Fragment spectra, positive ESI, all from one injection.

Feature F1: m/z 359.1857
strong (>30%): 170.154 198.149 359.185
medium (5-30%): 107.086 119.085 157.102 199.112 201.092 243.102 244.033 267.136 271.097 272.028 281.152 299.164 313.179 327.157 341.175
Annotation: Ion formula C21H27O5+; adduct and structure open. Elutes at 8.7 min.

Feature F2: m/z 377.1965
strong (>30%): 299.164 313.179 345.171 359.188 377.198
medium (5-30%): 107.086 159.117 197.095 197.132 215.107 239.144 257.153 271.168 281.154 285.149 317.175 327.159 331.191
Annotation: C21H29O6+; most likely C21H28O6 as [M+H]+. No structure assigned. Elutes at 8.6 min.
Fragment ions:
- 107.086 C8H11+
- 159.117 C12H15+
- 197.095 C14H13O+ loss of C7H16O5
- 197.132 C15H17+ loss of C6H12O6
- 215.107 C14H15O2+ loss of C7H14O4
- 239.144 C17H19O+ loss of C4H10O5
- 257.153 C17H21O2+ loss of C4H8O4
- 281.154 C19H21O2+ loss of C2H8O4
- 285.149 C18H21O3+ loss of C3H8O3
- 299.164 C19H23O3+ loss of C2H6O3
- 313.179 C20H25O3+ loss of CH2O2 + H2O
- 317.175 C19H25O4+ loss of C2H4O2
- 327.159 C20H23O4+ loss of CH6O2
- 331.191 C20H27O4+ loss of CH2O2
- 345.171 C20H25O5+ loss of CH4O
- 377.198 C21H29O6+ (precursor)

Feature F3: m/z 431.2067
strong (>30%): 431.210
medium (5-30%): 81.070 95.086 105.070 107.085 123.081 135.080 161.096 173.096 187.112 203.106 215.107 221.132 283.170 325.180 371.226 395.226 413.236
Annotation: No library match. No confident formula. Fragments with one fitting formula: 135.080 C9H11O+, 123.081 C8H11O+, 107.085 C8H11+, 105.070 C8H9+, 95.086 C7H11+, 81.070 C6H9+. Elutes at 8.7 min.

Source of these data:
Source given for the study: environmental samples
Mass spectrometer: Q Exactive
Method: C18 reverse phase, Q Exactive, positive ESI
Extract: solid phase extraction (PPL), methanol
Material: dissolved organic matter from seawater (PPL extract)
Data set: Lab ETNP 2017 and 2018
Accession: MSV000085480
